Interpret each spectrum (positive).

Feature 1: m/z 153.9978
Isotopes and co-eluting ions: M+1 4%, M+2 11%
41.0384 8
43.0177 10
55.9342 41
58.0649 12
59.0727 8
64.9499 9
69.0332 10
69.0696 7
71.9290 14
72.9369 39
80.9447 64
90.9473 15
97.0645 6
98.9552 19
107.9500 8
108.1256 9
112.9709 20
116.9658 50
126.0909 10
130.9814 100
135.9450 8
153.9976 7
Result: Likely inorganic or metal-containing ion. Eluted at 295 s. CE 35.

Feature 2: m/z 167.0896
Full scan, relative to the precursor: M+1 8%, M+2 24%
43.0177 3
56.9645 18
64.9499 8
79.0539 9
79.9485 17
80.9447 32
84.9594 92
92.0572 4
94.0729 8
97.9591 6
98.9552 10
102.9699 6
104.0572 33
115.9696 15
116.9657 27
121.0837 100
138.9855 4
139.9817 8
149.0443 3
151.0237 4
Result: Ion formula C9H12NO2+; adduct and structure open. What was isolated is the M+1 isotope of that ion. Eluted at 296 s. CE 35.

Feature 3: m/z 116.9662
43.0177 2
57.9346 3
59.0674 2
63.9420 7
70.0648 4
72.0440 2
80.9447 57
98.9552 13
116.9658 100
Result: Likely inorganic or metal-containing ion. Eluted at 298 s. CE 35.

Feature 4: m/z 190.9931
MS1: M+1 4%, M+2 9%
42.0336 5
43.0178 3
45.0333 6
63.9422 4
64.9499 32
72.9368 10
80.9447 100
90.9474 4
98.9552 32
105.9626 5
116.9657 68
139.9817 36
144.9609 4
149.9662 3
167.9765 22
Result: Likely inorganic or metal-containing ion. Eluted at 297 s. CE 35.

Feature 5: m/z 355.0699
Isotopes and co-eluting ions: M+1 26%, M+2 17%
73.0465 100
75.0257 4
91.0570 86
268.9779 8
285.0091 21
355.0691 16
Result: Likely siloxane background ion. Eluted at 298 s. CE 35.

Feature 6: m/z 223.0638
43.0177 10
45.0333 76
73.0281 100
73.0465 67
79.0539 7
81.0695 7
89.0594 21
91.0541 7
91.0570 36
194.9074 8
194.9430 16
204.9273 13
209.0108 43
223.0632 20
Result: Small ions: 91.0541 C7H7+, 89.0594 C4H9O2+, 81.0695 C6H9+, 79.0539 C6H7+, 73.0281 C3H5O2+, 45.0333 C2H5O+, 43.0177 C2H3O+. Often a marker: 89.0594 (polyethylene glycol unit); isomers are possible. Eluted at 295 s. CE 35.

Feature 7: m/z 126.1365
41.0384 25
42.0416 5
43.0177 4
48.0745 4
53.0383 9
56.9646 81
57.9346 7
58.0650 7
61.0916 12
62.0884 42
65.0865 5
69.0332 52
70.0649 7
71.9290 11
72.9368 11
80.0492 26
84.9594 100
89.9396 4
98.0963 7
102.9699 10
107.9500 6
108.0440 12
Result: Unassigned. The spectrum may be mixed. Eluted at 298 s. CE 35.

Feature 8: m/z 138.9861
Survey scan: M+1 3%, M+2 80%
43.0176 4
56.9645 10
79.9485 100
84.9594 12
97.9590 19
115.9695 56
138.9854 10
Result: Likely inorganic or metal-containing ion. Eluted at 297 s. CE 35.

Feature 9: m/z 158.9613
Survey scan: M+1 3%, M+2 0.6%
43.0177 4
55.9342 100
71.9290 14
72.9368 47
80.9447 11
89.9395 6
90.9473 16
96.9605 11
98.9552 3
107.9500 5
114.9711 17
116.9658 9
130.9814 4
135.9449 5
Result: Likely inorganic or metal-containing ion. Eluted at 297 s. CE 35.

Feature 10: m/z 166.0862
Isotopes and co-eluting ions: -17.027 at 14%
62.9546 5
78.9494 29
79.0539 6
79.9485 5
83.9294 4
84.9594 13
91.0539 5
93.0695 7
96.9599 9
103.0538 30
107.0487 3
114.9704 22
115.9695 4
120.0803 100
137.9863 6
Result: Neutral losses: CH2O2 to 120.0803. Small ions: 120.0803 C8H10N+, 103.0538 C8H7+, 93.0695 C7H9+, 79.0539 C6H7+. Often a marker: 120.0803 (phenylalanine immonium); isomers are possible. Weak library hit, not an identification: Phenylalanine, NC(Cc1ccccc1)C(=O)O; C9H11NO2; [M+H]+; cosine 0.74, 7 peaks. Eluted at 297 s. CE 35.

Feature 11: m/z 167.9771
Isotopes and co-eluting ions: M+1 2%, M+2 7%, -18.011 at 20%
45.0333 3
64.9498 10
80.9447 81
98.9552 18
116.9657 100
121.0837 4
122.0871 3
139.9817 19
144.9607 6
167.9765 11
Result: Likely inorganic or metal-containing ion. Eluted at 296 s. CE 35.

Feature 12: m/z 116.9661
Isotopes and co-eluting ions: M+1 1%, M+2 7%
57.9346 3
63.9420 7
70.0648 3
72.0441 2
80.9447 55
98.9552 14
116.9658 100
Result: Likely inorganic or metal-containing ion. Eluted at 295 s. CE 35.

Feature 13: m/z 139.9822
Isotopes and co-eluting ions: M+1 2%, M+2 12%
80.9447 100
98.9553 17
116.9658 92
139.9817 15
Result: Likely inorganic or metal-containing ion. Eluted at 295 s. CE 35.

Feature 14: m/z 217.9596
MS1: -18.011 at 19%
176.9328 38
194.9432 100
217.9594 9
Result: Likely salt cluster ion: C4H7NO3NaK2+. Eluted at 296 s. CE 35.

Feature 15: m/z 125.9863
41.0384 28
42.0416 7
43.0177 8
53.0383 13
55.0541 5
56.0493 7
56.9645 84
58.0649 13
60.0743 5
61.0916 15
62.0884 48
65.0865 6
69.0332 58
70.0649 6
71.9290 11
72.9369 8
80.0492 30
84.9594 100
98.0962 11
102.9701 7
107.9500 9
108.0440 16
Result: Likely calcium adduct ion: CaC3H4NO2+. The spectrum may be mixed. Eluted at 296 s. CE 35.

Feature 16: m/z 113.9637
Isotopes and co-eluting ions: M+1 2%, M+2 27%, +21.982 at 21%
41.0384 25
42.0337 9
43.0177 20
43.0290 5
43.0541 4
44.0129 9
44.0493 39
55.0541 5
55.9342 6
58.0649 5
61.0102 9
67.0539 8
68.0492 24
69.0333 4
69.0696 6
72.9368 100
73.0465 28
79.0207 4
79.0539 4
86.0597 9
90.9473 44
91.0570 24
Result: No annotation. Eluted at 296 s. CE 35.

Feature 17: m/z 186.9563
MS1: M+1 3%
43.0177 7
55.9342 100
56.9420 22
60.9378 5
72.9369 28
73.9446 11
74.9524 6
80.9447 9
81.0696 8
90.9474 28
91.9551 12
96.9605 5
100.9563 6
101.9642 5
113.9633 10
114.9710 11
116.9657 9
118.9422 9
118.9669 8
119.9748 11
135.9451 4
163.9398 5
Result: Likely inorganic or metal-containing ion. Eluted at 296 s. CE 35.

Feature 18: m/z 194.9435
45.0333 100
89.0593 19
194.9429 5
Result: No annotation. The spectrum may be mixed. Eluted at 295 s. CE 35.

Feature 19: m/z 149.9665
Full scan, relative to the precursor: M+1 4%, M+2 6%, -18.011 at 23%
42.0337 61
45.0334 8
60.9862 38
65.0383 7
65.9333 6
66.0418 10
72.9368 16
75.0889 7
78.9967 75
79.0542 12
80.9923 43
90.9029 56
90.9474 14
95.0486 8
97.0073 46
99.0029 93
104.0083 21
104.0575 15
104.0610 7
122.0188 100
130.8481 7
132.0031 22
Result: No confident match or formula. Eluted at 297 s. CE 35.

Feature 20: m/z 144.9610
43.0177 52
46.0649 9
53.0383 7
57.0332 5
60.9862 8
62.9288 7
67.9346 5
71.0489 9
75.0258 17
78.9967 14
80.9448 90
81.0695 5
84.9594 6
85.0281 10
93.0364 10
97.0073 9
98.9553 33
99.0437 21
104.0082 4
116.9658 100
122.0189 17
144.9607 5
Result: Neutral losses: CO to 116.9658, CH2O2 to 98.9553, CH2O2 + H2O to 80.9448. The spectrum may be mixed. Eluted at 295 s. CE 35.

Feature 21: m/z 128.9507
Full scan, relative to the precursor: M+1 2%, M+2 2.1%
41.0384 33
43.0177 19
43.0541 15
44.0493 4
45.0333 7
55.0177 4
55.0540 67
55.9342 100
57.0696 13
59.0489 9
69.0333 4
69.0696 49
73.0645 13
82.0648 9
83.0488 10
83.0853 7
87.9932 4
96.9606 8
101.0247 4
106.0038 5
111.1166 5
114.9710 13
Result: Tentative composition C2H3Cl2O2+. This spectrum alone may not be enough to confirm it. Some main peaks are unassigned, so the spectrum may be mixed. Eluted at 297 s. CE 35.

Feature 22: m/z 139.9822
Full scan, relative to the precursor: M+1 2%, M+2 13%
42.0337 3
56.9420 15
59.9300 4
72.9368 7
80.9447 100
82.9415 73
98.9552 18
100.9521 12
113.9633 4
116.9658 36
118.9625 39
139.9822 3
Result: Likely inorganic or metal-containing ion. Eluted at 296 s. CE 35.

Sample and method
Sample origin: Homo sapiens
Instrument: Thermo Orbitrap Fusion Lumos Tribrid
Clinical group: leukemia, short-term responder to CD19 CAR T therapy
Method: reversed-phase positive
Material: bone marrow serum
Time: day 28 after CAR T infusion
Treatment: CD19 CAR T cell therapy
Run details: sample source: Bone marrow serum
Study: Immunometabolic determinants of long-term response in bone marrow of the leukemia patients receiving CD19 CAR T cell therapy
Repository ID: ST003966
